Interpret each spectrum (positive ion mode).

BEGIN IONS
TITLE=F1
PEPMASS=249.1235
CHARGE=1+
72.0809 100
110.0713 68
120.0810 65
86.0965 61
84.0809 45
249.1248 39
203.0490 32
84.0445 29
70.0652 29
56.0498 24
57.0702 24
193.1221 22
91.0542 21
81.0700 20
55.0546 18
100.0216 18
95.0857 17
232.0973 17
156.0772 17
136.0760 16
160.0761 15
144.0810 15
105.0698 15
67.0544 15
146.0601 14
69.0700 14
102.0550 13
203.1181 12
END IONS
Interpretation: Best ion formula, uncertain: C13H17N2O3+. Estimated probability 0.85. Retention 1.5 min.
Assigned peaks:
  249.1248 C13H17N2O3+ (precursor)
  232.0973 C13H14NO3+
  203.1181 C12H15N2O+
  193.1221 C12H17O2+
  160.0761 C10H10NO+
  146.0601 C9H8NO+
  144.0810 C10H10N+
  136.0760 C8H10NO+
  120.0810 C8H10N+
  105.0698 C8H9+
  102.0550 C4H8NO2+
  95.0857 C7H11+
  91.0542 C7H7+
  86.0965 C5H12N+
  84.0809 C5H10N+
  84.0445 C4H6NO+
  81.0700 C6H9+
  72.0809 C4H10N+
  70.0652 C4H8N+
  69.0700 C5H9+
  67.0544 C5H7+
  57.0702 C4H9+
  56.0498 C3H6N+
  55.0546 C4H7+

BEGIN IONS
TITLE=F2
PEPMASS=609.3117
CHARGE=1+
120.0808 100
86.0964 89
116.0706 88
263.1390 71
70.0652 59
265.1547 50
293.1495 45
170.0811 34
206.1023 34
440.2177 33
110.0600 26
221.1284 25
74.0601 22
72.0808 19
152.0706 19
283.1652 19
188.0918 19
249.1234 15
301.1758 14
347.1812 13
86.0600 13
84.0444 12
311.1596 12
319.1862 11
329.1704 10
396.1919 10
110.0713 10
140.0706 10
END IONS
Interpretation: Ion C29H45N4O10+, likely [M+H]+ of C29H44N4O10; structure open. Class: Carboxylic acids and derivatives. Estimated probability 0.89. Retention 2.4 min.
Assigned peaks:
  440.2177 C26H32O6+•
  396.1919 C24H28O5+•
  347.1812 C15H27N2O7+
  329.1704 C15H25N2O6+
  319.1862 C14H27N2O6+
  311.1596 C15H23N2O5+
  301.1758 C14H25N2O5+
  293.1495 C15H21N2O4+
  283.1652 C14H23N2O4+
  265.1547 C14H21N2O3+
  263.1390 C14H19N2O3+
  249.1234 C13H17N2O3+
  221.1284 C12H17N2O2+
  206.1023 C8H16NO5+
  188.0918 C8H14NO4+
  170.0811 C8H12NO3+
  152.0706 C8H10NO2+
  140.0706 C7H10NO2+
  120.0808 C8H10N+
  116.0706 C5H10NO2+
  110.0713 C5H8N3+
  110.0600 C6H8NO+
  86.0964 C5H12N+
  86.0600 C4H8NO+
  84.0444 C4H6NO+
  74.0601 C3H8NO+
  72.0808 C4H10N+
  70.0652 C4H8N+

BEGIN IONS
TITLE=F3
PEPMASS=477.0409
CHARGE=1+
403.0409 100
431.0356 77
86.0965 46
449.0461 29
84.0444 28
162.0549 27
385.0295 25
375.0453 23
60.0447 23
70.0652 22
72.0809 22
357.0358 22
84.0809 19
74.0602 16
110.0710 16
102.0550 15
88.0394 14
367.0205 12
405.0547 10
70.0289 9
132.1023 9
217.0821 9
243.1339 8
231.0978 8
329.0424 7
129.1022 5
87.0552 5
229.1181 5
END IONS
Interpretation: Tentative formulas, best first: C19H13N2O13+ 0.88. Assuming C19H13N2O13+: peaks explained: 449.0461 C18H13N2O12+, 431.0356 C18H11N2O11+, 403.0409 C17H11N2O10+, 385.0295 C17H9N2O9+, 375.0453 C16H11N2O9+, 357.0358 C16H9N2O8+, 162.0549 C9H8NO2+, 70.0289 C3H4NO+. Neutral losses: CO to 449.0461, CH2O2 to 431.0356, C2H2O3 to 403.0409. Retention 0.9 min.

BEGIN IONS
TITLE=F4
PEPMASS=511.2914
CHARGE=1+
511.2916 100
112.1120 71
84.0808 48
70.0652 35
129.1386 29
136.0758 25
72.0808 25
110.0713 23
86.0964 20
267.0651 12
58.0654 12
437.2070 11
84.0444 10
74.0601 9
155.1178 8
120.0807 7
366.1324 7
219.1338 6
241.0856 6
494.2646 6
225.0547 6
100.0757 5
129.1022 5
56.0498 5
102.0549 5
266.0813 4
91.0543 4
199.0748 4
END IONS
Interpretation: Best ion formula, uncertain: C28H39N4O5+. This scan alone may not settle the call. Estimated probability 0.72. Retention 2.2 min.
Assigned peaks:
  511.2916 C28H39N4O5+ (precursor)
  494.2646 C28H36N3O5+
  437.2070 C25H29N2O5+
  267.0651 C16H11O4+
  266.0813 C16H12NO3+
  241.0856 C15H13O3+
  225.0547 C14H9O3+
  219.1338 C9H19N2O4+
  199.0748 C13H11O2+
  155.1178 C8H15N2O+
  136.0758 C8H10NO+
  129.1386 C7H17N2+
  129.1022 C6H13N2O+
  120.0807 C8H10N+
  112.1120 C7H14N+
  110.0713 C5H8N3+
  102.0549 C4H8NO2+
  100.0757 C5H10NO+
  91.0543 C7H7+
  86.0964 C5H12N+
  84.0808 C5H10N+
  84.0444 C4H6NO+
  74.0601 C3H8NO+
  72.0808 C4H10N+
  70.0652 C4H8N+
  58.0654 C3H8N+
  56.0498 C3H6N+

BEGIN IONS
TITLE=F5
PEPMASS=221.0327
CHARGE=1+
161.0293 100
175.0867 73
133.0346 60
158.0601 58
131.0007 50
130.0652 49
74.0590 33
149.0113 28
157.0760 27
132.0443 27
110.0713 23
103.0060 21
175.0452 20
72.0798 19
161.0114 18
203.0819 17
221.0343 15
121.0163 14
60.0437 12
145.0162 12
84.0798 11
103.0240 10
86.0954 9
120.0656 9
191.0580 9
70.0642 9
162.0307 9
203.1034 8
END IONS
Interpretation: Neutral losses: C2H4O2 to 161.0114. Low-mass fragments fit 120.0656 C4H10NO3+. Retention 0.4 min.

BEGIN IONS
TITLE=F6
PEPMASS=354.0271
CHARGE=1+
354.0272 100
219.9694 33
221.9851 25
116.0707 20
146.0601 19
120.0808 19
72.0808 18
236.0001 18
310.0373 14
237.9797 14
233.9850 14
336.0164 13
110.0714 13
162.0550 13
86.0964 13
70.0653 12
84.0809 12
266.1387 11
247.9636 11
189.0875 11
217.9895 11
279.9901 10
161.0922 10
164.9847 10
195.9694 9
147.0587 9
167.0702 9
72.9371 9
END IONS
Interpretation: Reads as iron adduct ion (FeC13H16NO7+). Estimated probability 0.72. Retention 1.5 min.

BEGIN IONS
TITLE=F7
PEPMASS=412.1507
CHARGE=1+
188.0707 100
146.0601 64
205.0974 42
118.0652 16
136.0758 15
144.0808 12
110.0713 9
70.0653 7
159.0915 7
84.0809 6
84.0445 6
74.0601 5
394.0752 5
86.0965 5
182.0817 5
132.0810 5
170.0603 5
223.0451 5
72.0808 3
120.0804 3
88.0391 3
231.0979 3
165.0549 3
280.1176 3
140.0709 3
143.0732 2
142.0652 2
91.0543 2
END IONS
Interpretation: Ion C21H22N3O6+, likely [M+H]+ of C21H21N3O6; structure open. Class: Carboxylic acids and derivatives. Estimated probability 0.80. Retention 0.7 min.
Assigned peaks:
  205.0974 C11H13N2O2+
  188.0707 C11H10NO2+
  182.0817 C9H12NO3+
  170.0603 C11H8NO+
  159.0915 C10H11N2+
  146.0601 C9H8NO+
  144.0808 C10H10N+
  136.0758 C8H10NO+
  132.0810 C9H10N+
  118.0652 C8H8N+
  110.0713 C5H8N3+
  86.0965 C5H12N+
  84.0809 C5H10N+
  84.0445 C4H6NO+
  74.0601 C3H8NO+
  70.0653 C4H8N+
Ranked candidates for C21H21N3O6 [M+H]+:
  0.14 O=C(NC(Cc1ccc(O)cc1)C(=O)O)NC(Cc1c[nH]c2ccccc12)C(=O)O (in silico)
  0.03 CC1(C(=O)O)CC(=CC=NC(Cc2c[nH]c3ccccc23)C(=O)O)C=C(C(=O)O)N1
  0.83 not listed

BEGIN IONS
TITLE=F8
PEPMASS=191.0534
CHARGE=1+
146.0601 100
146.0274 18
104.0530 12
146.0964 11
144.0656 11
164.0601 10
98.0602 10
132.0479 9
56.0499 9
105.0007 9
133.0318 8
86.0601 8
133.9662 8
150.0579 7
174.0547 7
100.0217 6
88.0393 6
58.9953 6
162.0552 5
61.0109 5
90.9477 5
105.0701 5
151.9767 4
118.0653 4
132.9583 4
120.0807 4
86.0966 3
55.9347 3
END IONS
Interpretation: Low-mass fragments fit 98.0602 C5H8NO+, 88.0393 C3H6NO2+, 86.0601 C4H8NO+, 56.0499 C3H6N+. Retention 1.3 min.

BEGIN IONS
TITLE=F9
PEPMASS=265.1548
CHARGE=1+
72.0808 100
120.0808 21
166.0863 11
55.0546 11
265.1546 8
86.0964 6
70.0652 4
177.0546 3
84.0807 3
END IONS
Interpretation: Likely Valylphenylalanine, CC(C)C(N)C(=O)NC(Cc1ccccc1)C(=O)O or a close isomer (C14H20N2O3, [M+H]+). Class: Carboxylic acids and derivatives. Estimated probability 0.86. Retention 2.2 min.
Assigned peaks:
  265.1546 C14H21N2O3+ (precursor)
  166.0863 C9H12NO2+
  120.0808 C8H10N+
  86.0964 C5H12N+
  72.0808 C4H10N+
  55.0546 C4H7+
Ranked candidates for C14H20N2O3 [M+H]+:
  0.38 Valylphenylalanine, CC(C)C(N)C(=O)NC(Cc1ccccc1)C(=O)O
  0.62 not listed

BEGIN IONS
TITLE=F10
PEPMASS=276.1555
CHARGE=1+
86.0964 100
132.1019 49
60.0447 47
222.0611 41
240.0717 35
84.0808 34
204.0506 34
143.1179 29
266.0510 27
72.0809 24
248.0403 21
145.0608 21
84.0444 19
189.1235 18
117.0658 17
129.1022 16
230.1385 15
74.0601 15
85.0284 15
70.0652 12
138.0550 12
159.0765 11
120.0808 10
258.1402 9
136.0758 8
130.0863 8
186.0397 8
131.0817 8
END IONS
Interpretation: Ion C11H22N3O5+, likely [M+H]+ of C11H21N3O5; structure open. This scan alone may not settle the call. Estimated probability 0.93. Retention 0.6 min.
Assigned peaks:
  189.1235 C8H17N2O3+
  159.0765 C6H11N2O3+
  145.0608 C5H9N2O3+
  143.1179 C7H15N2O+
  138.0550 C7H8NO2+
  136.0758 C8H10NO+
  132.1019 C6H14NO2+
  131.0817 C5H11N2O2+
  130.0863 C6H12NO2+
  129.1022 C6H13N2O+
  120.0808 C8H10N+
  117.0658 C4H9N2O2+
  86.0964 C5H12N+
  85.0284 C4H5O2+
  84.0808 C5H10N+
  84.0444 C4H6NO+
  74.0601 C3H8NO+
  72.0809 C4H10N+
  70.0652 C4H8N+
  60.0447 C2H6NO+

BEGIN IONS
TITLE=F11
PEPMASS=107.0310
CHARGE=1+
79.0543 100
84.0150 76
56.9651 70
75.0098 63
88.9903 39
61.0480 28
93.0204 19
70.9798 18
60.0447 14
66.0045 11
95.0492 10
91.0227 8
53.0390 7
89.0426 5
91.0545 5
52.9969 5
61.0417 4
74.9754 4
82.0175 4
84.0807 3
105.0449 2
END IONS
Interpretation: Unassigned. Retention 0.4 min.

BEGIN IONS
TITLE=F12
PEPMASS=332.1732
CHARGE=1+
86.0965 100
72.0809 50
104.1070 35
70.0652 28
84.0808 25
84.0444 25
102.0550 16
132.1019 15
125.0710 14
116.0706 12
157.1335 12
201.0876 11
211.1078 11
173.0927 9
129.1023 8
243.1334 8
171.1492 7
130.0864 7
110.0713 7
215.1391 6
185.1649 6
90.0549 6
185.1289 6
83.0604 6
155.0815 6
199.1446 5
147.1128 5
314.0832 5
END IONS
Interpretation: Low-mass fragments fit 171.1492 C9H19N2O+, 157.1335 C8H17N2O+, 155.0815 C7H11N2O2+, 147.1128 C6H15N2O2+, 132.1019 C6H14NO2+, 130.0864 C6H12NO2+, 129.1023 C6H13N2O+, 125.0710 C6H9N2O+, 116.0706 C5H10NO2+, 110.0713 C5H8N3+, 104.1070 C5H14NO+, 102.0550 C4H8NO2+, 90.0549 C3H8NO2+, 86.0965 C5H12N+, 84.0808 C5H10N+, 84.0444 C4H6NO+, 83.0604 C4H7N2+, 72.0809 C4H10N+, 70.0652 C4H8N+. Possible markers: 104.1070 (choline), 86.0965 (leucine or isoleucine immonium), 84.0808 (lysine or pipecolate immonium). Retention 0.5 min.

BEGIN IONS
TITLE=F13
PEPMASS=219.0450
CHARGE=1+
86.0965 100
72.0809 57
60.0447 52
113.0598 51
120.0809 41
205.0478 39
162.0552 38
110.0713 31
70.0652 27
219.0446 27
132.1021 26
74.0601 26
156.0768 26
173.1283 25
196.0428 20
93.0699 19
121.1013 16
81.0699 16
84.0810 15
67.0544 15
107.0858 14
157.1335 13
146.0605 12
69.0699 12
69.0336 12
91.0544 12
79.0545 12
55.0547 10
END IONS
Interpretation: Low-mass fragments fit 113.0598 C6H9O2+, 84.0810 C5H10N+, 81.0699 C6H9+, 79.0545 C6H7+, 74.0601 C3H8NO+, 72.0809 C4H10N+, 70.0652 C4H8N+, 69.0699 C5H9+, 69.0336 C4H5O+, 67.0544 C5H7+, 60.0447 C2H6NO+, 55.0547 C4H7+. Possible markers: 84.0810 (lysine or pipecolate immonium), 70.0652 (proline immonium). Retention 1.5 min.

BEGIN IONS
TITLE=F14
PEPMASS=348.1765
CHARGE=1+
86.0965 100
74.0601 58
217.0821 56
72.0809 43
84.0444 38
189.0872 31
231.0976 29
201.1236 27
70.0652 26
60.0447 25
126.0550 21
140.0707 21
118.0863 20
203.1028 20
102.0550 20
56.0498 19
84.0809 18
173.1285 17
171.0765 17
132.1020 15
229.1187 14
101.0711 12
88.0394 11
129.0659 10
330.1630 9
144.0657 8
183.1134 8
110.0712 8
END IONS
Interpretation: Tentatively Thr-Asp-Ile, CCC(C)C(NC(=O)C(CC(=O)O)NC(=O)C(N)C(C)O)C(=O)O or a related isomer (C14H25N3O7, [M+H]+). Class: Polypeptides. Estimated probability 0.52. Retention 0.7 min.
Assigned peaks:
  231.0976 C9H15N2O5+
  229.1187 C10H17N2O4+
  217.0821 C8H13N2O5+
  203.1028 C8H15N2O4+
  201.1236 C9H17N2O3+
  189.0872 C7H13N2O4+
  183.1134 C9H15N2O2+
  173.1285 C8H17N2O2+
  171.0765 C7H11N2O3+
  144.0657 C6H10NO3+
  140.0707 C7H10NO2+
  132.1020 C6H14NO2+
  129.0659 C5H9N2O2+
  126.0550 C6H8NO2+
  118.0863 C5H12NO2+
  110.0712 C5H8N3+
  102.0550 C4H8NO2+
  101.0711 C4H9N2O+
  88.0394 C3H6NO2+
  86.0965 C5H12N+
  84.0809 C5H10N+
  84.0444 C4H6NO+
  74.0601 C3H8NO+
  72.0809 C4H10N+
  70.0652 C4H8N+
  60.0447 C2H6NO+
  56.0498 C3H6N+
Ranked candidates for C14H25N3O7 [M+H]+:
  0.29 Thr-Asp-Ile, CCC(C)C(NC(=O)C(CC(=O)O)NC(=O)C(N)C(C)O)C(=O)O
  0.10 Thr-Asp-Leu, CC(C)CC(NC(=O)C(CC(=O)O)NC(=O)C(N)C(C)O)C(=O)O
  0.61 not listed

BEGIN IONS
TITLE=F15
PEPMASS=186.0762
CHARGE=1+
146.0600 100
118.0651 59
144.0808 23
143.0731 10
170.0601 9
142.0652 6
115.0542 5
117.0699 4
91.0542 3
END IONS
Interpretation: Ion formula C8H12NO4+; adduct and structure open. This scan alone may not settle the call. Much of the strong signal is not assigned to this ion. Retention 0.8 min.

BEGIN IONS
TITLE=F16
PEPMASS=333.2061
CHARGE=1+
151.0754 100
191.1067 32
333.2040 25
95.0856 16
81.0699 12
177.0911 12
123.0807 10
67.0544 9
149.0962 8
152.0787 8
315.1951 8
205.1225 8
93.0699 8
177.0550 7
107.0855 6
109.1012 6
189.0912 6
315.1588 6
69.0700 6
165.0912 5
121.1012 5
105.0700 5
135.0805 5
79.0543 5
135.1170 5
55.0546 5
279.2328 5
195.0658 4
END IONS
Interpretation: Tentatively 7'-carboxy-gamma-tocotrienol, CC(=CCCC1(C)CCc2cc(O)c(C)c(C)c2O1)CCC(=O)O or a related isomer (C20H28O4, [M+H]+). Estimated probability 0.51. Retention 2.9 min.
Assigned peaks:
  333.2040 C20H29O4+ (precursor)
  315.1951 C20H27O3+
  205.1225 C13H17O2+
  195.0658 C10H11O4+
  191.1067 C12H15O2+
  189.0912 C12H13O2+
  177.0911 C11H13O2+
  177.0550 C10H9O3+
  165.0912 C10H13O2+
  151.0754 C9H11O2+
  149.0962 C10H13O+
  135.1170 C10H15+
  135.0805 C9H11O+
  123.0807 C8H11O+
  121.1012 C9H13+
  109.1012 C8H13+
  107.0855 C8H11+
  105.0700 C8H9+
  95.0856 C7H11+
  93.0699 C7H9+
  81.0699 C6H9+
  79.0543 C6H7+
  69.0700 C5H9+
  67.0544 C5H7+
  55.0546 C4H7+
Ranked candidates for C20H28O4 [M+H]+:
  0.41 7'-carboxy-gamma-tocotrienol, CC(=CCCC1(C)CCc2cc(O)c(C)c(C)c2O1)CCC(=O)O
  0.07 CCOC(=O)C(C)=CCCC1(C)CCc2cc(O)c(C)c(C)c2O1
  0.52 not listed

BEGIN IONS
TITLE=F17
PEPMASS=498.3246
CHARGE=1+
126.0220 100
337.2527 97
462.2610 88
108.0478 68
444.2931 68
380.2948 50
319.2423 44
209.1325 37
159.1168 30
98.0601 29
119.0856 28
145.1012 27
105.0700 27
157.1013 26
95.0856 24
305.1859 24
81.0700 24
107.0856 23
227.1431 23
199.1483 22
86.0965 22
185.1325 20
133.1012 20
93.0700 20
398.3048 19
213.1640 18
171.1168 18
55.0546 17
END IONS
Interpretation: Likely CC(CCC(=O)NCCS(C)=O)C1CCC2C3C(O)CC4CC(O)CCC4(C)C3CC(O)C12C (C27H47NO5S, [M+H]+). Class: Steroids and steroid derivatives. Estimated probability 0.71. Retention 2.6 min.
Assigned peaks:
  444.2931 C27H42NO2S+
  398.3048 C26H40NO2+
  380.2948 C26H38NO+
  337.2527 C24H33O+
  319.2423 C24H31+
  227.1431 C16H19O+
  213.1640 C16H21+
  209.1325 C16H17+
  199.1483 C15H19+
  185.1325 C14H17+
  171.1168 C13H15+
  159.1168 C12H15+
  157.1013 C12H13+
  145.1012 C11H13+
  133.1012 C10H13+
  126.0220 C2H8NO3S+
  119.0856 C9H11+
  108.0478 C3H10NOS+
  107.0856 C8H11+
  105.0700 C8H9+
  98.0601 C5H8NO+
  95.0856 C7H11+
  93.0700 C7H9+
  86.0965 C5H12N+
  81.0700 C6H9+
  55.0546 C4H7+
Ranked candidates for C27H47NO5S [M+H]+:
  0.71 CC(CCC(=O)NCCS(C)=O)C1CCC2C3C(O)CC4CC(O)CCC4(C)C3CC(O)C12C
  0.29 not listed

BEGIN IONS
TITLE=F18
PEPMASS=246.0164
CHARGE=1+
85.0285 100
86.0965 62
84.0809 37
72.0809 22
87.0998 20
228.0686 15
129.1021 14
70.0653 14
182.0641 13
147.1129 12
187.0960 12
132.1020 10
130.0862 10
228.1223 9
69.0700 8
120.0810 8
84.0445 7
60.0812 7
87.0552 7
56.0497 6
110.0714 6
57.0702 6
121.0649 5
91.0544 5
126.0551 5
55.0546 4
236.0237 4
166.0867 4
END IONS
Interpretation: Low-mass fragments fit 110.0714 C5H8N3+, 87.0552 C3H7N2O+, 85.0285 C4H5O2+, 84.0445 C4H6NO+, 70.0653 C4H8N+, 56.0497 C3H6N+. Possible markers: 85.0285 (the acylcarnitine marker). Retention 1.6 min.

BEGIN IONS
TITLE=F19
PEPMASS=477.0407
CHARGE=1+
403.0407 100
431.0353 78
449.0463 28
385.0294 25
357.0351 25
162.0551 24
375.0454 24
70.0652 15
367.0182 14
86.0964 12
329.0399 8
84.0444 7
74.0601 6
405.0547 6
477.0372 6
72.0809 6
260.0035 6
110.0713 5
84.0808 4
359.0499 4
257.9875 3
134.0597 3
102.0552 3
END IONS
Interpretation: Tentative formulas, best first: C19H13N2O13+ 0.89. Assuming C19H13N2O13+: peaks explained: 449.0463 C18H13N2O12+, 431.0353 C18H11N2O11+, 403.0407 C17H11N2O10+, 385.0294 C17H9N2O9+, 375.0454 C16H11N2O9+, 357.0351 C16H9N2O8+, 329.0399 C15H9N2O7+, 260.0035 C8H6NO9+, 162.0551 C9H8NO2+. Neutral losses: CO to 449.0463, CH2O2 to 431.0353, C2H2O3 to 403.0407. Retention 2.0 min.

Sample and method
Organism or sample type: Mus musculus
Mass spectrometer: Q Exactive
Time: 12 days post infection
Material: colon contents
Method: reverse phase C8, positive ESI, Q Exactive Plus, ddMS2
Treatment: Trypanosoma cruzi infection
Study: Mice GIMap Large-Intestine Positive
MassIVE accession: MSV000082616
